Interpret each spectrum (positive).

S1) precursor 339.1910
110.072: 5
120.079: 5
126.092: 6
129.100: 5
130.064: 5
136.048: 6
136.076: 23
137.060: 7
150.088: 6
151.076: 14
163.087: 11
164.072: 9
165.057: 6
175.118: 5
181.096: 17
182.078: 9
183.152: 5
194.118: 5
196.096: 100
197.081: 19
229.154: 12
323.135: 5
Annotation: Tentative formulas, best first: C17H27N2O5+ (89% of fragment height). RT = 3.7 min

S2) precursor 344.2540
110.073: 14
120.081: 12 (C8H10N+)
127.087: 15 (C6H11N2O+)
129.101: 16 (C6H13N2O+)
132.101: 14 (C6H14NO2+)
133.106: 11
136.075: 13 (C8H10NO+)
167.079: 13
183.151: 11 (C10H19N2O+)
185.165: 100 (C10H21N2O+)
187.142: 15
199.175: 15
206.052: 11
211.136: 12 (C15H17N+•)
213.157: 23
229.154: 32 (C11H21N2O3+)
231.169: 21 (C11H23N2O3+)
233.154: 11 (C15H21O2+)
245.186: 39 (C12H25N2O3+ (loss of C5H9NO))
265.091: 15
298.127: 11
342.180: 13
Annotation: Best ion formula, uncertain: C17H34N3O4+. RT = 3.7 min

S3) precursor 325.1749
108.081: 2
110.071: 3
110.084: 2
120.087: 3
122.061: 3
124.076: 2
126.090: 5
129.103: 4
136.076: 45 (C8H10NO+)
137.082: 4
164.071: 100 (C9H10NO2+)
164.102: 4
165.072: 11
169.972: 3
173.101: 3
182.082: 11 (C9H12NO3+)
183.086: 3
199.078: 2
220.089: 2
224.169: 2
251.118: 2
323.222: 3
Annotation: Best ion formula, uncertain: C16H25N2O5+. The call may need more than this one scan. RT = 3.8 min

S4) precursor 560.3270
99.045: 54 (C5H7O2+)
111.045: 31 (C6H7O2+)
112.045: 18
129.055: 22 (C6H9O3+)
133.088: 100
136.077: 36
155.071: 72 (C8H11O3+)
173.081: 19 (C8H13O4+)
177.111: 41 (C8H17O4+)
187.108: 21
187.144: 22
195.124: 38 (C8H19O5+)
201.122: 25
215.141: 18
219.128: 18
228.133: 20
229.121: 22
263.137: 21
305.161: 18 (C14H25O7+)
500.272: 17 (C21H42NO12+ (loss of C3H8O))
543.297: 48
544.297: 31 (C23H46NO13+ (loss of CH4))
Annotation: Best ion formula, uncertain: C24H50NO13+. A better scan would help confirm this. RT = 3.8 min

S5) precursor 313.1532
103.056: 20
107.049: 3
112.043: 2
117.923: 3
120.081: 100 (C8H10N+)
121.084: 11
125.105: 3
131.051: 3
164.998: 4
166.087: 7 (C9H12NO2+)
173.133: 3
179.008: 3
195.087: 4
198.095: 3
200.146: 2
204.070: 4
207.055: 3
209.081: 2
239.008: 2
256.106: 3
296.113: 3
311.137: 3
Annotation: Ion C18H21N2O3+, likely [M+H]+ of C18H20N2O3; structure open. Likely class: Carboxylic acids and derivatives. A better scan would help confirm this. RT = 3.8 min.
Candidates for C18H20N2O3 [M+H]+, with the chance of each: Phe-Phe, NC(Cc1ccccc1)C(=O)NC(Cc1ccccc1)C(=O)O: 0.40 | Cc1ccc(NC(=O)NC(Cc2ccccc2)C(=O)O)cc1C: 0.11 | something else: 0.49

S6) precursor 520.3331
120.082: 29
129.102: 21
133.087: 89 (C6H13O3+)
134.090: 24
136.076: 51
143.116: 22
166.051: 15 (C8H8NO3+)
171.113: 40
177.113: 100 (C8H17O4+)
182.080: 24
193.100: 21 (C15H13+)
207.114: 18
217.082: 15
217.133: 15
221.135: 31
222.135: 15 (C9H20NO5+)
229.160: 15 (C16H21O+)
243.136: 16
247.139: 26
264.106: 20
296.160: 17
503.306: 24 (C22H47O12+ (loss of NH3))
Annotation: Best ion formula, uncertain: C22H50NO12+. A better scan would help confirm this. RT = 3.8 min

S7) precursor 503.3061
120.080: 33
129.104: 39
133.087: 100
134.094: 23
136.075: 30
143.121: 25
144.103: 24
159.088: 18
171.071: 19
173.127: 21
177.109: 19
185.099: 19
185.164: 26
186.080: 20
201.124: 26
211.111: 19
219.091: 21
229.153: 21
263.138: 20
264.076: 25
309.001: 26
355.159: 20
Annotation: Low-mass fragments fit 144.103 C7H14NO2+, 133.087 C6H13O3+. Often a marker: 133.087 (polyethylene glycol unit); isomers are possible. RT = 3.8 min

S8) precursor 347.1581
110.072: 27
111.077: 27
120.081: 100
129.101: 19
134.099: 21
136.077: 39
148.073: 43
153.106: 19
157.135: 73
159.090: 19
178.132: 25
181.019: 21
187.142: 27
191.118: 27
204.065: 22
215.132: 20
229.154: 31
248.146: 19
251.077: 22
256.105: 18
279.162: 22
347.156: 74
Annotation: Low-mass fragments fit 120.081 C8H10N+. Often a marker: 120.081 (phenylalanine immonium); isomers are possible. RT = 3.8 min

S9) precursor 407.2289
120.082: 100 (C8H10N+)
121.087: 22
129.062: 16
129.104: 21
155.078: 16
155.121: 16
157.131: 15
159.089: 17 (C5H11N4O2+)
166.087: 51 (C9H12NO2+)
167.075: 15
167.092: 16
169.130: 22
186.093: 16
196.144: 80 (C10H18N3O+)
197.129: 61 (C10H17N2O2+)
198.128: 16 (C14H16N+)
214.154: 24 (C10H20N3O2+)
215.162: 15
222.118: 17
224.139: 17 (C11H18N3O2+)
231.114: 24 (C13H15N2O2+)
389.222: 31 (C20H29N4O4+ (loss of H2O))
Annotation: Ion C20H31N4O5+, likely [M+H]+ of C20H30N4O5; structure open. RT = 3.9 min

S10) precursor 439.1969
110.071: 10 (C5H8N3+)
120.081: 19 (C8H10N+)
129.102: 15 (C6H13N2O+)
130.065: 8 (C9H8N+)
131.081: 10 (C5H11N2O2+)
136.076: 100 (C8H10NO+)
137.078: 7
146.059: 22
159.092: 15 (C10H11N2+)
170.053: 7
185.164: 10
186.092: 8 (C12H12NO+)
188.070: 51 (C11H10NO2+)
205.099: 12 (C11H13N2O2+)
207.112: 24 (C11H15N2O2+)
215.140: 34 (C10H19N2O3+)
229.154: 43 (C11H21N2O3+)
230.161: 8
244.125: 7
283.139: 8 (C12H19N4O4+)
436.225: 8
437.178: 8
Annotation: Best ion formula, uncertain: C23H27N4O5+. RT = 3.9 min.
Candidates for C23H26N4O5 [M+H]+, with the chance of each: CC(NC(=O)C(N)Cc1ccc(O)cc1)C(=O)NC(Cc1c[nH]c2ccccc12)C(=O)O: 0.09 | CC(N)C(=O)NC(Cc1ccc(O)cc1)C(=O)NC(Cc1c[nH]c2ccccc12)C(=O)O: 0.06 | CC(N)C(=O)Oc1ccc(CC(N)C(=O)OC(=O)C(N)Cc2c[nH]c3ccccc23)cc1: 0.03 | something else: 0.82

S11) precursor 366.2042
103.058: 10
110.067: 11
120.082: 98 (C8H10N+)
121.085: 21
132.104: 9
144.081: 36 (C10H10N+)
156.101: 10
162.092: 23 (C10H12NO+)
173.128: 16 (C8H17N2O2+)
185.102: 9
188.107: 9 (C12H14NO+)
193.102: 8 (C15H13+)
199.108: 10 (C9H15N2O3+)
207.113: 100 (C11H15N2O2+)
208.116: 15
216.094: 8
219.118: 8 (C17H15+)
225.060: 10
240.128: 10
250.098: 8 (C15H12N3O+)
270.188: 10
299.131: 10
Annotation: Best ion formula, uncertain: C18H28N3O5+. A better scan would help confirm this. RT = 3.9 min.
Candidates for C18H27N3O5 [M+H]+, with the chance of each: Ser-Leu-Phe, CC(C)CC(NC(=O)C(N)CO)C(=O)NC(Cc1ccccc1)C(=O)O: 0.12 | Leu-Ser-Phe, CC(C)CC(N)C(=O)NC(CO)C(=O)NC(Cc1ccccc1)C(=O)O: 0.07 | Thr-Val-Phe, CC(C)C(NC(=O)C(N)C(C)O)C(=O)NC(Cc1ccccc1)C(=O)O: 0.03 | Ser-Ile-Phe, CCC(C)C(NC(=O)C(N)CO)C(=O)NC(Cc1ccccc1)C(=O)O: 0.03 | something else: 0.75

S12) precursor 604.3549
99.045: 31 (C5H7O2+)
101.072: 19
111.044: 39 (C6H7O2+)
133.086: 100 (C6H13O3+)
147.075: 20
151.097: 43 (C6H15O4+)
155.070: 80 (C8H11O3+)
159.087: 18
177.113: 79 (C8H17O4+)
199.099: 24 (C13H13NO+•)
221.140: 28 (C10H21O5+)
233.166: 32
243.123: 17 (C12H19O5+)
244.130: 90
287.147: 29
305.162: 19 (C17H23NO4+•)
306.164: 16 (C21H22O2+•)
331.178: 22
357.183: 17
587.329: 60 (C26H51O14+ (loss of NH3))
588.335: 29
601.236: 17
Annotation: Ion formula C26H54NO14+; adduct and structure open. A better scan would help confirm this. RT = 3.9 min

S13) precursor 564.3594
114.096: 5
120.083: 9
133.087: 100 (C6H13O3+ (piece *CCOCCOCCO))
135.102: 6 (C6H15O3+ (piece *CCOCCOCCO))
136.078: 6
166.086: 6 (C9H12NO2+)
175.096: 10 (C8H15O4+)
177.112: 60 (C8H17O4+ (piece *CCOCCOCCOCCO))
178.117: 9
201.125: 9
203.102: 5
205.099: 5
221.138: 17 (C10H21O5+ (piece *CCOCCOCCOCCOCCO))
244.124: 5
265.166: 7 (C12H25O6+ (piece *CCOCCOCCOCCOCCOCCO))
267.180: 5 (C12H27O6+ (piece *CCOCCOCCOCCOCCOCCO))
327.196: 5
392.167: 6
503.298: 5
547.334: 27 (C24H51O13+ (loss of NH3))
548.337: 9
564.362: 11 (C24H54NO13+ (precursor))
Annotation: [M+NH4]+ of C24H50O13, probably dodecaethylene glycol, OCCOCCOCCOCCOCCOCCOCCOCCOCCOCCOCCOCCO. Likely class: Organooxygen compounds. RT = 3.9 min.
Candidates for C24H50O13 [M+NH4]+, with the chance of each: dodecaethylene glycol, OCCOCCOCCOCCOCCOCCOCCOCCOCCOCCOCCOCCO: 0.77 | something else: 0.23

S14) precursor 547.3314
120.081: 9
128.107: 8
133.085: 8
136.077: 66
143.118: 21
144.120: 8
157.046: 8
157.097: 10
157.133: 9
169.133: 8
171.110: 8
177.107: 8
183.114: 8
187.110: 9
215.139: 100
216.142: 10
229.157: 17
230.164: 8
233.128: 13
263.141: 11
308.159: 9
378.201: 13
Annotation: Best ion formula, uncertain: C24H51O13+. A better scan would help confirm this. Much of the strong signal is not assigned to this ion. RT = 4.0 min

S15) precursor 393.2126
114.117: 17
120.083: 75
121.086: 24
130.064: 26
136.076: 29 (C8H10NO+)
138.092: 24 (C8H12NO+)
141.102: 46 (C7H13N2O+)
142.109: 18
143.120: 18
155.117: 76 (C8H15N2O+)
159.115: 27
166.086: 29 (C9H12NO2+)
170.062: 25
183.112: 52 (C9H15N2O2+)
200.138: 100 (C9H18N3O2+)
201.132: 17
276.176: 19
279.169: 24 (C15H23N2O3+)
317.148: 18 (C17H21N2O4+ (loss of C2H8N2O))
329.174: 19 (C18H23N3O3+•)
391.166: 22
393.210: 18 (C19H29N4O5+ (precursor))
Annotation: Ion C19H29N4O5+, likely [M+H]+ of C19H28N4O5; structure open. RT = 4.0 min.
Candidates for C19H28N4O5 [M+H]+, with the chance of each: Gln-Val-Phe, CC(C)C(NC(=O)C(N)CCC(N)=O)C(=O)NC(Cc1ccccc1)C(=O)O: 0.14 | Asn-Ile-Phe, CCC(C)C(NC(=O)C(N)CC(N)=O)C(=O)NC(Cc1ccccc1)C(=O)O: 0.07 | Leu-Asn-Phe, CC(C)CC(N)C(=O)NC(CC(N)=O)C(=O)NC(Cc1ccccc1)C(=O)O: 0.06 | Asn-Leu-Phe, CC(C)CC(NC(=O)C(N)CC(N)=O)C(=O)NC(Cc1ccccc1)C(=O)O: 0.05 | something else: 0.68

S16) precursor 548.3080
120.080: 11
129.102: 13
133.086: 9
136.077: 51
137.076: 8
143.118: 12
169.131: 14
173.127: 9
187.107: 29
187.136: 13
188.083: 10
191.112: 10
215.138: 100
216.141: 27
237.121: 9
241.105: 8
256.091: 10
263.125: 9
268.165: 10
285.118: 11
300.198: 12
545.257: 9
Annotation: Low-mass fragments fit 136.077 C8H10NO+, 120.080 C8H10N+. Often a marker: 136.077 (tyrosine immonium); isomers are possible. RT = 4.0 min

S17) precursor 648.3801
99.044: 27 (C5H7O2+)
111.045: 43
120.081: 18
125.059: 16 (C7H9O2+)
129.052: 19
133.086: 100 (C6H13O3+)
155.071: 71 (C8H11O3+)
173.082: 39 (C8H13O4+)
177.112: 43 (C8H17O4+)
187.108: 22
217.108: 18 (C10H17O5+)
221.139: 23 (C10H21O5+)
243.123: 24 (C12H19O5+)
261.135: 21 (C12H21O6+)
283.169: 25 (C19H23O2+)
287.146: 36
305.160: 35 (C14H25O7+)
349.180: 22 (C23H25O3+)
375.202: 15
631.354: 76 (C28H55O15+ (loss of NH3))
632.355: 22
648.378: 27 (C28H58NO15+ (precursor))
Annotation: Ion C28H58NO15+, likely [M+NH4]+ of C28H54O15; structure open. A better scan would help confirm this. RT = 4.0 min

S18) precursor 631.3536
99.045: 25
111.046: 32
129.106: 16
131.071: 28 (C6H11O3+)
133.087: 100 (C6H13O3+)
136.078: 19
151.096: 17 (C6H15O4+)
155.070: 76 (C8H11O3+)
173.081: 33 (C8H13O4+)
175.097: 14 (C8H15O4+)
177.111: 42
187.107: 18
195.122: 21 (C8H19O5+)
199.098: 21 (C10H15O4+)
201.127: 26 (C14H17O+)
229.153: 16
239.147: 18
243.125: 15
284.181: 15
287.145: 27 (C21H19O+)
344.201: 16
631.355: 20 (C28H55O15+ (precursor))
Annotation: Best ion formula, uncertain: C28H55O15+. RT = 4.1 min.
Candidates for C28H54O15 [M+H]+, with the chance of each: O=C(O)CCCCC(=O)OCCOCCOCCOCCOCCOCCOCCOCCOCCOCCOCCO: 0.14 | COCC(OC)C(OC1OC(COC2OC(COC)C(OC)C(OC)C2OC)C(OC)C(OC)C1OC)C(COC)OC: 0.03 | something else: 0.83

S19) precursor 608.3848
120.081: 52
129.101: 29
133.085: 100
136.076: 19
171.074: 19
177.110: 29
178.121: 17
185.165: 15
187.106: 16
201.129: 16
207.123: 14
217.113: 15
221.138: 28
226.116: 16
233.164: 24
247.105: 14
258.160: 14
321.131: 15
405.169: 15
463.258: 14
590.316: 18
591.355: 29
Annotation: Ion formula C26H58NO14+; adduct and structure open. A better scan would help confirm this. RT = 4.1 min

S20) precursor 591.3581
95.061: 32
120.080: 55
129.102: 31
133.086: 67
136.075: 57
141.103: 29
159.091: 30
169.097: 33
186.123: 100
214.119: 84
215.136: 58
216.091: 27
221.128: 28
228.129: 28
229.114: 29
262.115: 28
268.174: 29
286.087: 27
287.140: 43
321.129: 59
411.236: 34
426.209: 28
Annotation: Low-mass fragments fit 141.103 C7H13N2O+, 120.080 C8H10N+, 95.061 C5H7N2+. Often a marker: 120.080 (phenylalanine immonium); isomers are possible. RT = 4.1 min

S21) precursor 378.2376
103.054: 6 (C8H7+)
104.055: 3
120.082: 100 (C8H10N+)
121.083: 7
127.087: 3
136.076: 6 (C8H10NO+)
169.134: 3
172.114: 15
173.121: 3
175.087: 3
176.104: 7 (C6H14N3O3+)
186.090: 3
217.135: 6 (C13H17N2O+)
219.148: 13 (C13H19N2O+)
221.128: 3
229.156: 4
233.166: 3
259.155: 3
263.140: 4 (C14H19N2O3+)
264.143: 3
265.110: 3
279.169: 10
Annotation: Ion C20H32N3O4+, likely [M+H]+ of C20H31N3O4; structure open. RT = 4.1 min.
Candidates for C20H31N3O4 [M+H]+, with the chance of each: Phe-Val-Ile, CCC(C)C(NC(=O)C(NC(=O)C(N)Cc1ccccc1)C(C)C)C(=O)O: 0.05 | Phe-Leu-Val, CC(C)CC(NC(=O)C(N)Cc1ccccc1)C(=O)NC(C(=O)O)C(C)C: 0.05 | Phe-Ile-Val, CCC(C)C(NC(=O)C(N)Cc1ccccc1)C(=O)NC(C(=O)O)C(C)C: 0.04 | something else: 0.86

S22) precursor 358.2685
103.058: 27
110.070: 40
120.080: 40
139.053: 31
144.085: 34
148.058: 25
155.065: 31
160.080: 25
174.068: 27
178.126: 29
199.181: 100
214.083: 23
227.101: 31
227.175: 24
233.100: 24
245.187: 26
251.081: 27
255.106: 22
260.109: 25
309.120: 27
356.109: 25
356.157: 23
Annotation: Best ion formula, uncertain: C18H36N3O4+. A better scan would help confirm this. Much of the strong signal is not assigned to this ion. RT = 4.2 min

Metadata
Species: Homo sapiens
Acquired on: maXis
Study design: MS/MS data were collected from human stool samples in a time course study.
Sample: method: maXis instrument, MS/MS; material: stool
Data set: Human Stool Study from Human Stool
Keywords: Human, Time Course, Stool
